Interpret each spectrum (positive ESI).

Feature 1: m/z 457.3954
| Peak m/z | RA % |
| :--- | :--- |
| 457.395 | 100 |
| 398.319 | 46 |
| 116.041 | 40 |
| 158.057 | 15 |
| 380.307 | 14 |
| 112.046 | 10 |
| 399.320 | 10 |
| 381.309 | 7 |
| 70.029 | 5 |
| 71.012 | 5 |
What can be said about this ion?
Losses from the precursor: C3H9N to 398.319. By mass alone: 71.012 C3H3O2+, 70.029 C3H4NO+. RT 5.0 min.

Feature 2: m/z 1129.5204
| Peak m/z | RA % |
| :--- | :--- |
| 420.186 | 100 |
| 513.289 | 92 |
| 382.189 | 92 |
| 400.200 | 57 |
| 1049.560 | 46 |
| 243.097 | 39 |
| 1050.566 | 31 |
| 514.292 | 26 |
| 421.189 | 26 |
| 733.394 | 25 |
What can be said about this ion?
Tentative composition C53H77N8O17S+. Estimated probability 0.51. RT 3.0 min.
Peak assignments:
m/z 1049.560 C53H77N8O14+ (loss of SO3)

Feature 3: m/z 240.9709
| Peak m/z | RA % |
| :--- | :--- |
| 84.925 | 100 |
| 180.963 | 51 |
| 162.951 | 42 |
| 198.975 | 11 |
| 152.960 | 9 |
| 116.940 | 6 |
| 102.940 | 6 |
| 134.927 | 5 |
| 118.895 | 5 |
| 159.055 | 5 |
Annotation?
Likely inorganic or metal-containing ion. Estimated probability 0.80. RT 0.6 min.

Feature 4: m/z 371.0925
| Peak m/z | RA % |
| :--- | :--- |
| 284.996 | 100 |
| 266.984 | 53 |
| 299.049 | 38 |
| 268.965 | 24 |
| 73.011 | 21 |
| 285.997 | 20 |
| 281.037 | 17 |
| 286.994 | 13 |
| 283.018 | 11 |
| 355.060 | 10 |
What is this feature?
Probably not a sample metabolite as such: iron adduct ion, FeC14H23N2O6+. This scan alone may not settle the call. Estimated probability 0.73. RT 7.8 min.

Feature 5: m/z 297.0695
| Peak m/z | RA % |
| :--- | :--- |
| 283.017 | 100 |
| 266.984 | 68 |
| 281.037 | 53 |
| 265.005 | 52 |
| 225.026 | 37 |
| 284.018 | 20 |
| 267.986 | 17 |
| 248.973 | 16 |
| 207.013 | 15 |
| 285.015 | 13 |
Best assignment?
Likely metal adduct ion. Estimated probability 0.70. RT 6.4 min.

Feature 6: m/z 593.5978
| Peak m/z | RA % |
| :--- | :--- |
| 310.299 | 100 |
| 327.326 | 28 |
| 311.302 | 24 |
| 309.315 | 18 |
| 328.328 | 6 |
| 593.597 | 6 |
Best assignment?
Candidate ion formulas, none certain: C38H77N2O2+ (59% of fragment height). RT 9.2 min.

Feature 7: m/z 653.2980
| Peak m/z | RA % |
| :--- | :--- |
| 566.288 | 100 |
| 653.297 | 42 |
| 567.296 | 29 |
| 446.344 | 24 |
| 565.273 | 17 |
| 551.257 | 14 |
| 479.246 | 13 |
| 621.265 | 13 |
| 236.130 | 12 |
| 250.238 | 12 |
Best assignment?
Ion C37H41N4O7+, likely [M+H]+ of C37H40N4O7; structure open. Likely class: Tetrapyrroles and derivatives. This scan alone may not settle the call. Estimated probability 0.89. RT 7.7 min.
Peak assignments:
m/z 653.297 precursor
m/z 621.265 C36H37N4O6+ (loss of CH4O)
m/z 567.296 C34H39N4O4+ (loss of C3H2O3)
m/z 565.273 C35H37N2O5+ (loss of C2H4N2O2)
m/z 551.257 C34H35N2O5+
Chance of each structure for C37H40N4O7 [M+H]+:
C=Cc1c(C)c2cc3nc(c4c5nc(cc6[nH]c(cc1[nH]2)c(C)c6CC)C(C)=C5C(=O)OC4(OC)C(=O)OC)C(CCC(=O)OC)C3C: 0.12
C=Cc1c(C)c2cc3nc(c(C(=O)C(=O)OC)c4nc(cc5[nH]c(cc1[nH]2)c(C)c5CC)C(C)=C4C(=O)OC)C(CCC(=O)OC)C3C (in silico): 0.04
not listed: 0.84

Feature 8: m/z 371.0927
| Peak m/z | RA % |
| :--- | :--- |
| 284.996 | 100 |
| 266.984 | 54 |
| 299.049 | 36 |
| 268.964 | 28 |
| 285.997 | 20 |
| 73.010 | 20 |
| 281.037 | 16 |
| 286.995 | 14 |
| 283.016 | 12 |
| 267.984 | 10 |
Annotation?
Probably not a sample metabolite as such: iron adduct ion, FeC14H23N2O6+. This scan alone may not settle the call. Estimated probability 0.70. RT 7.2 min.

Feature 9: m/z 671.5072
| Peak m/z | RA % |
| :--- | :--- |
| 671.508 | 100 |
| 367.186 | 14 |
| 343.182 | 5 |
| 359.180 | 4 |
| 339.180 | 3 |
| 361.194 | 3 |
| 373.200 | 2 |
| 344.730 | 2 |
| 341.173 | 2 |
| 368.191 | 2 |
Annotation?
Tentative composition C36H72NaO9+. Another ion of the same compound would help confirm this. RT 6.6 min.

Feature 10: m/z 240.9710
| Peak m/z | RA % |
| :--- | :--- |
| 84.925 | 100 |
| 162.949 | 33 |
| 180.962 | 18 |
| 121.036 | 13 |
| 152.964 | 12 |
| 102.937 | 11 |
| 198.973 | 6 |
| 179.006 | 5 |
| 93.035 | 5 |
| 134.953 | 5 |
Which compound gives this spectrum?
Likely inorganic or metal-containing ion. Estimated probability 0.80. RT 1.1 min.

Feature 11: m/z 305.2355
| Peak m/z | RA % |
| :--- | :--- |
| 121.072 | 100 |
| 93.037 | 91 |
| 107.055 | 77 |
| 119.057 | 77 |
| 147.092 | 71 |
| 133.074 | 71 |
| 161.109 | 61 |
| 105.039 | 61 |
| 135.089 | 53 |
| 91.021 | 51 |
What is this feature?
No confident match or formula. RT 6.7 min.

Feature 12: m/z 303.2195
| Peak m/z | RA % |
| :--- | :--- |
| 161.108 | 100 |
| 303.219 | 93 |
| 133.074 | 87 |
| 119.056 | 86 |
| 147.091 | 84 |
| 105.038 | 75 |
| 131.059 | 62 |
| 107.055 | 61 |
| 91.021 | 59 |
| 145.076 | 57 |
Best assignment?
By mass alone: 147.091 C9H11N2+, 145.076 C9H9N2+. RT 6.3 min.

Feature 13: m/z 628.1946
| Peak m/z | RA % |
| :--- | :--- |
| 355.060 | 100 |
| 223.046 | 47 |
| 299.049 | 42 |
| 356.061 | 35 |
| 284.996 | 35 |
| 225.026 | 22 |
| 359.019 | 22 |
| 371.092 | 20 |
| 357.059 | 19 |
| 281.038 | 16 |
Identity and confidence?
Tentative composition C27H34NO16+. Another ion of the same compound would help confirm this. Estimated probability 0.57. RT 7.8 min.
Peak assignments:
m/z 357.059 C18H13O8+
m/z 223.046 C7H11O8+

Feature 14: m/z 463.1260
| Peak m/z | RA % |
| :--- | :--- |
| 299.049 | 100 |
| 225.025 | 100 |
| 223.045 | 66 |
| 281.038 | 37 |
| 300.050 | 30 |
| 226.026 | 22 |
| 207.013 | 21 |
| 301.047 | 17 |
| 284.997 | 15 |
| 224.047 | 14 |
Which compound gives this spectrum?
Tentative composition C22H23O11+. Another ion of the same compound would help confirm this. RT 6.4 min.

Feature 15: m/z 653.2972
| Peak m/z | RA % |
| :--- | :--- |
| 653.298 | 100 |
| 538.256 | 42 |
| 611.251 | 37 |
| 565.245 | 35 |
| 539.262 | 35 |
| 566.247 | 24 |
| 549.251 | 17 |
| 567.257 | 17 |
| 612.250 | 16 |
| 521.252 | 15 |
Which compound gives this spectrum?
Ion C37H41N4O7+, likely [M+H]+ of C37H40N4O7; structure open. Estimated probability 0.83. RT 7.1 min.
Peak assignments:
m/z 653.298 precursor
m/z 611.251 C34H35N4O7+ (loss of C3H6)
m/z 567.257 C33H35N4O5+ (loss of C4H6O2)
m/z 565.245 C33H33N4O5+ (loss of C4H8O2)
m/z 549.251 C33H33N4O4+

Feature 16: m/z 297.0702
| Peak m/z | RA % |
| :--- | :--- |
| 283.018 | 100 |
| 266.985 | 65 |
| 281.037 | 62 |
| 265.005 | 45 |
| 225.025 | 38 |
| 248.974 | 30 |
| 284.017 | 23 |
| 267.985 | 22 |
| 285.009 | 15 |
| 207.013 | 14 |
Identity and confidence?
Likely metal adduct ion. Estimated probability 0.70. RT 4.6 min.

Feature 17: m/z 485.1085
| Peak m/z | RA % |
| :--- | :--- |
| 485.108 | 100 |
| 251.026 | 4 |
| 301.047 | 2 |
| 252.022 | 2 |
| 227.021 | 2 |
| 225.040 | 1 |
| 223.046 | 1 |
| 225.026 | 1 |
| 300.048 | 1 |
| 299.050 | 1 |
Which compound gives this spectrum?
Tentative composition C22H22NaO11+. This scan alone may not settle the call. Estimated probability 0.75. RT 6.4 min.
Peak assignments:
m/z 485.108 precursor
m/z 225.040 C10H9O6+
m/z 223.046 C7H11O8+

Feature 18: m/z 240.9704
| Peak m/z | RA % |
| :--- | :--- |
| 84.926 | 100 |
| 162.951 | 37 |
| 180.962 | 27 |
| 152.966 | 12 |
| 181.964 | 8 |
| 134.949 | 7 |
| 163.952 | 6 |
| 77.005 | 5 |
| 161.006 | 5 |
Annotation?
Likely inorganic or metal-containing ion. Estimated probability 0.80. RT 2.9 min.

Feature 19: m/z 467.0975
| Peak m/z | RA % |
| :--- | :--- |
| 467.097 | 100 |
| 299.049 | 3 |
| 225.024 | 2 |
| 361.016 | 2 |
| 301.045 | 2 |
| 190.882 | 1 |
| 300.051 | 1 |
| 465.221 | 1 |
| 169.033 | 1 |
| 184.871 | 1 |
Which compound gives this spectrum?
Likely inorganic or metal-containing ion. This scan alone may not settle the call. Estimated probability 0.60. RT 8.9 min.

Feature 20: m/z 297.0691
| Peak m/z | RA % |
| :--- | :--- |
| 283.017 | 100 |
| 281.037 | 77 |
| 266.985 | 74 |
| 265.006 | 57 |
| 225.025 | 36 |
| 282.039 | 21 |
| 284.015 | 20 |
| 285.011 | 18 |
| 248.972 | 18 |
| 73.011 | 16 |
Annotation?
Likely metal adduct ion. Estimated probability 0.70. RT 5.6 min.

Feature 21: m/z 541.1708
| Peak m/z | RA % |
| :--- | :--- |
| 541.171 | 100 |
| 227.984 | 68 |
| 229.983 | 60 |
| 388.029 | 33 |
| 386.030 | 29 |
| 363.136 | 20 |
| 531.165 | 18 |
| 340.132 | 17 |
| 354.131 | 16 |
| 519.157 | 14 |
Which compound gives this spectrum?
Candidate ion formulas, none certain: C23H29N2O13+ (67% of fragment height). RT 3.1 min.

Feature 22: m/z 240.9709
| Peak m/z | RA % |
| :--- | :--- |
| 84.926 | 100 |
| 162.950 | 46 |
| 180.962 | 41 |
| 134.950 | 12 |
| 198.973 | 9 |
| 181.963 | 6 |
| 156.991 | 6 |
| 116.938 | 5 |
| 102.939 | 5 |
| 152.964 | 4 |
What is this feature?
Likely inorganic or metal-containing ion. Estimated probability 0.80. RT 1.7 min.

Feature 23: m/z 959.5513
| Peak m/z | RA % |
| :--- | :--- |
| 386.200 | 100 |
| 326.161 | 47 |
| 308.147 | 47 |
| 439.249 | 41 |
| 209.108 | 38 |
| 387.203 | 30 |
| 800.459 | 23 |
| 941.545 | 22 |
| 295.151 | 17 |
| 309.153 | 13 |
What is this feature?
Tentative composition C47H75N8O13+. Estimated probability 0.53. RT 3.1 min.
Peak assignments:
m/z 209.108 C14H13N2+

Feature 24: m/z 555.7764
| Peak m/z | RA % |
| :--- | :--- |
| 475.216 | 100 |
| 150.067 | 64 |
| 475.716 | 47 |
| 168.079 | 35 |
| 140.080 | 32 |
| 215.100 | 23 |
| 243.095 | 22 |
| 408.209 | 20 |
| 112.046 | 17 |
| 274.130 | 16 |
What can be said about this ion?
No annotation. RT 3.3 min.

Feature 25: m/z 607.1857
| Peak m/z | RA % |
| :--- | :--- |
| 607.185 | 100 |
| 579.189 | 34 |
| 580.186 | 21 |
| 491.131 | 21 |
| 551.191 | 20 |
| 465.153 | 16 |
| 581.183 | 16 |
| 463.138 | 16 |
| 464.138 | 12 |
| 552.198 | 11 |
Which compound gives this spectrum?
No annotation. RT 7.3 min.

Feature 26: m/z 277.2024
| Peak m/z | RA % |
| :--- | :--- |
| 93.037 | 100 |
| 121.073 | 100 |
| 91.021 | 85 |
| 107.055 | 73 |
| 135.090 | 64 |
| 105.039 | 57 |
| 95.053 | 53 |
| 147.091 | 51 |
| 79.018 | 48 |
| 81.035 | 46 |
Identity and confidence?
No annotation. RT 6.0 min.

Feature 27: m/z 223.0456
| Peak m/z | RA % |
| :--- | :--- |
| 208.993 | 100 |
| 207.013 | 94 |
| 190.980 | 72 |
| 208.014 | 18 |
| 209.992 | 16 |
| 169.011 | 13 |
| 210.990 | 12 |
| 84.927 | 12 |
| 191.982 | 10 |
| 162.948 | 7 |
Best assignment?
Likely inorganic or metal-containing ion. This scan alone may not settle the call. Estimated probability 0.72. RT 4.6 min.

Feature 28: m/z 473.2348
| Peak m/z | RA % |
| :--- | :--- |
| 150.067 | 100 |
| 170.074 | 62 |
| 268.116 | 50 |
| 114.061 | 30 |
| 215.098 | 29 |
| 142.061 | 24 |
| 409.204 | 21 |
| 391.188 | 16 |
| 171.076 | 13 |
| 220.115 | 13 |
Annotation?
Not annotated. RT 2.7 min.

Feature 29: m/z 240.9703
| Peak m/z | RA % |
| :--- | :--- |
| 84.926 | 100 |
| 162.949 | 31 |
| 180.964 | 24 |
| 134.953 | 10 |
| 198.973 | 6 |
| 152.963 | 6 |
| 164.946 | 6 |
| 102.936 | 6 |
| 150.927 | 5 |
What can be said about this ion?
Likely inorganic or metal-containing ion. Estimated probability 0.80. RT 0.2 min.

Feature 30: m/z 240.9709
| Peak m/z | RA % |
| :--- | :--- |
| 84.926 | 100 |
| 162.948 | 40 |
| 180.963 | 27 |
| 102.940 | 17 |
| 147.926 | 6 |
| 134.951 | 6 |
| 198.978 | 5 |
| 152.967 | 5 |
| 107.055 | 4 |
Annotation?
Likely inorganic or metal-containing ion. Estimated probability 0.80. RT 3.7 min.

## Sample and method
Species: Rivulariaceae (cyanobacteria)
Instrument: maXis
Preparation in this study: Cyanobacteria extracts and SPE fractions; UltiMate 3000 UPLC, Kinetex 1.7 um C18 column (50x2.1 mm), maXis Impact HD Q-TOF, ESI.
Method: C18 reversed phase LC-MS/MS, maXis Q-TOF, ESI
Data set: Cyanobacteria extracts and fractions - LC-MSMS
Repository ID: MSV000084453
